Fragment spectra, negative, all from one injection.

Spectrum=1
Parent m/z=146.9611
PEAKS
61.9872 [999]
Reads as inorganic or metal-containing ion. The spectrum may be mixed. Eluted at 8.2 min. Energy setting: 30.

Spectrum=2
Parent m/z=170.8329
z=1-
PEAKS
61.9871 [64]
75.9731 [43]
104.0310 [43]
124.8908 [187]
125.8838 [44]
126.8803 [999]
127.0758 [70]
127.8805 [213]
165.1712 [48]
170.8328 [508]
Reads as inorganic or metal-containing ion. The spectrum may be mixed. Eluted at 8.2 min. Energy setting: 30.

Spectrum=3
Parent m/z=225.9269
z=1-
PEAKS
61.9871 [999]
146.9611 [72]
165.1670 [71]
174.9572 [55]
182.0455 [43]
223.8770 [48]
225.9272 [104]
Reads as inorganic or metal-containing ion. A better scan would help confirm this. Eluted at 8.2 min. Energy setting: 30.

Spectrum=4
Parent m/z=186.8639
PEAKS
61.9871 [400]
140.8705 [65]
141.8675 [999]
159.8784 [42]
Reads as inorganic or metal-containing ion. Eluted at 8.2 min. Energy setting: 30.

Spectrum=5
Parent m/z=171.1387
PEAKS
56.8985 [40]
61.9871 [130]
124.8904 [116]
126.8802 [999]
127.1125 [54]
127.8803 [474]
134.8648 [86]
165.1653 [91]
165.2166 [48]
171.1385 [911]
Composition C10H19O2-; not identified further. The spectrum may be mixed. Eluted at 8.3 min. Energy setting: 30.

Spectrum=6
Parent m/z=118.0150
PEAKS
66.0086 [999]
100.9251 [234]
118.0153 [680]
Composition C3H4NO4-; not identified further. A better scan would help confirm this. The spectrum may be mixed. Eluted at 8.3 min. Energy setting: 30.

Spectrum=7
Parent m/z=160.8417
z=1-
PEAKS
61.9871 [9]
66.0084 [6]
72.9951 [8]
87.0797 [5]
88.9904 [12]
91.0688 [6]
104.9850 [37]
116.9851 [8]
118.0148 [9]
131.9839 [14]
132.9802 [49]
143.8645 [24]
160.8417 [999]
Reads as inorganic or metal-containing ion. Eluted at 8.3 min. Energy setting: 30.

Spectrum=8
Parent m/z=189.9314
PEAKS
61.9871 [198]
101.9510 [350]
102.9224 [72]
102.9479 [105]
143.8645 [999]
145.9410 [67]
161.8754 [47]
Reads as inorganic or metal-containing ion. The spectrum may be mixed. Eluted at 8.3 min. Energy setting: 30.

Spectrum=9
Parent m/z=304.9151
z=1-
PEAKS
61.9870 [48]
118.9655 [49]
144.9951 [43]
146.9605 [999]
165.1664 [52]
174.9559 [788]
Reads as inorganic or metal-containing ion. Eluted at 8.3 min. Energy setting: 30.

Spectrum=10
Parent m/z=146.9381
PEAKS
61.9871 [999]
Reads as inorganic or metal-containing ion. A better scan would help confirm this. The spectrum may be mixed. Eluted at 8.3 min. Energy setting: 30.

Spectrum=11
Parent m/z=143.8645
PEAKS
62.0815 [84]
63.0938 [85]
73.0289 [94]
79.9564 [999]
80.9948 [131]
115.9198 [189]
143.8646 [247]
Reads as inorganic or metal-containing ion. A better scan would help confirm this. The spectrum may be mixed. Eluted at 8.3 min. Energy setting: 30.

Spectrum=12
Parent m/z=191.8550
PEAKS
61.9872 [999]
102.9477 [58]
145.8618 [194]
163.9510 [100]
Reads as inorganic or metal-containing ion. The spectrum may be mixed. Eluted at 8.3 min. Energy setting: 30.

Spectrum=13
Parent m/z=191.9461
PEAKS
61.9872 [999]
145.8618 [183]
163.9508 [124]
Reads as inorganic or metal-containing ion. Eluted at 8.3 min. Energy setting: 30.

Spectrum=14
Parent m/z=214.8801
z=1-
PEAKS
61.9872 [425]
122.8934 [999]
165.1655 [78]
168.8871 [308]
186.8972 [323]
Reads as inorganic or metal-containing ion. Eluted at 8.3 min. Energy setting: 30.

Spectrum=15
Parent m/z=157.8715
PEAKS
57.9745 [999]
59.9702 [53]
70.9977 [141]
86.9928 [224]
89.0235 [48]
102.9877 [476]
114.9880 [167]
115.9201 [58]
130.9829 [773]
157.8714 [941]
Reads as inorganic or metal-containing ion. Eluted at 8.3 min. Energy setting: 30.

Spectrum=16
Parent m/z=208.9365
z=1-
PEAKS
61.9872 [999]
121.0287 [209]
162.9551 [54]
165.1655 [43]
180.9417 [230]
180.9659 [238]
Reads as inorganic or metal-containing ion. Eluted at 8.3 min. Energy setting: 30.

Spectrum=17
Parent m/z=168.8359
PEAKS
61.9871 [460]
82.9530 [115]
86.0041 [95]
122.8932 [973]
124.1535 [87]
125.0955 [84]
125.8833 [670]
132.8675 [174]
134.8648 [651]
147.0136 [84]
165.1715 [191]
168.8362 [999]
Reads as inorganic or metal-containing ion. Eluted at 8.3 min. Energy setting: 30.

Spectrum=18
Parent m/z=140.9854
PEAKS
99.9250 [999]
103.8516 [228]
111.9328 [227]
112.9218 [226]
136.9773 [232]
Reads as inorganic or metal-containing ion. Eluted at 8.3 min. Energy setting: 30.

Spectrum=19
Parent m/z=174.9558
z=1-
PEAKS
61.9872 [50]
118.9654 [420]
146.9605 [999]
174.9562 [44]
Reads as inorganic or metal-containing ion. Eluted at 8.3 min. Energy setting: 30.

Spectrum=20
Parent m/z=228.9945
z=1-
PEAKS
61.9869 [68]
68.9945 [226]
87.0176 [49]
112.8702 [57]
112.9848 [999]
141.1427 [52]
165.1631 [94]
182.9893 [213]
Losses from the precursor: CH2O2 to 182.9893. Composition C4H3F6O4-; not identified further. A better scan would help confirm this. Eluted at 8.3 min. Energy setting: 30.

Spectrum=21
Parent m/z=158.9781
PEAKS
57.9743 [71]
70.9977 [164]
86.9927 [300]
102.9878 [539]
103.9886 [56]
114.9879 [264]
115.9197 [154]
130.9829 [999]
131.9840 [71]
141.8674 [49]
Losses from the precursor: CO to 130.9829, CO2 to 114.9879. No formula scored well. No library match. Eluted at 8.3 min. Energy setting: 30.

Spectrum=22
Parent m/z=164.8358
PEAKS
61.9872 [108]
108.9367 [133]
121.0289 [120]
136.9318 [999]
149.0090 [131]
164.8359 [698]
Reads as inorganic or metal-containing ion. The spectrum may be mixed. Eluted at 8.3 min. Energy setting: 30.

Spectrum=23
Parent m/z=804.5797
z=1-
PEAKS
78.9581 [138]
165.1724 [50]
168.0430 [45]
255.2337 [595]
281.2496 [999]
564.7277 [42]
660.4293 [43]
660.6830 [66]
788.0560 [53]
Fragment formulas: 281.2496 C18H33O2-, 255.2337 C16H31O2-, 168.0430 C4H11NO4P-. Likely the lipid PC 34:1 (C42H82NO8P, [M+HCOO]-). Eluted at 8.3 min. Energy setting: 30.

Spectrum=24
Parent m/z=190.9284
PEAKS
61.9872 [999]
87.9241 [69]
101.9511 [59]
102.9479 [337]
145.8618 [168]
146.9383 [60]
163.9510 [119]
Reads as inorganic or metal-containing ion. Eluted at 8.3 min. Energy setting: 30.

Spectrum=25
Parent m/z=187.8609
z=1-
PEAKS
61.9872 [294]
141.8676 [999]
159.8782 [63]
Reads as inorganic or metal-containing ion. Eluted at 8.3 min. Energy setting: 30.

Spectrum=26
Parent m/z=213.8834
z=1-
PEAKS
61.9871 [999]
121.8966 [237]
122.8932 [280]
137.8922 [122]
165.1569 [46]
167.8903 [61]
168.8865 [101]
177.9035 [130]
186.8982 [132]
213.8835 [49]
Reads as inorganic or metal-containing ion. Eluted at 8.3 min. Energy setting: 30.

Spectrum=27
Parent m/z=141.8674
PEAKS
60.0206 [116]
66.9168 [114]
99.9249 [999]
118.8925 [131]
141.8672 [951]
Reads as inorganic or metal-containing ion. Eluted at 8.3 min. Energy setting: 30.

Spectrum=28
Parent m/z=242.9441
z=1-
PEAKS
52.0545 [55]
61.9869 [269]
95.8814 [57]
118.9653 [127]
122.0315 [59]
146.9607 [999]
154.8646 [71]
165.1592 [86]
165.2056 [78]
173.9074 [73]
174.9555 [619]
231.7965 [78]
Reads as inorganic or metal-containing ion. A better scan would help confirm this. Eluted at 8.3 min. Energy setting: 30.

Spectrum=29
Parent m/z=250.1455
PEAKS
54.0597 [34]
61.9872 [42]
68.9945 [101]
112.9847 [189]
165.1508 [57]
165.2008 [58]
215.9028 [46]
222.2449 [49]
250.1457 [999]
Ion formula probably C14H20NO3-. A better scan would help confirm this. Eluted at 8.3 min. Energy setting: 30.

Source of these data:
Species: Homo sapiens
Mass spectrometer: Thermo Q Exactive Orbitrap
Preparation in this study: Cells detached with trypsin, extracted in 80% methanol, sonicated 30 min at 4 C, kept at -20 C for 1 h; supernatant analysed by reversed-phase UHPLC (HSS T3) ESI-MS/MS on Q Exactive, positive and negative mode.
Treatment: normoxia (control)
Time: 24 h
Method: negative mode, reversed phase
Material: cultured cells
Strain: 5637 bladder cancer cell line
Project: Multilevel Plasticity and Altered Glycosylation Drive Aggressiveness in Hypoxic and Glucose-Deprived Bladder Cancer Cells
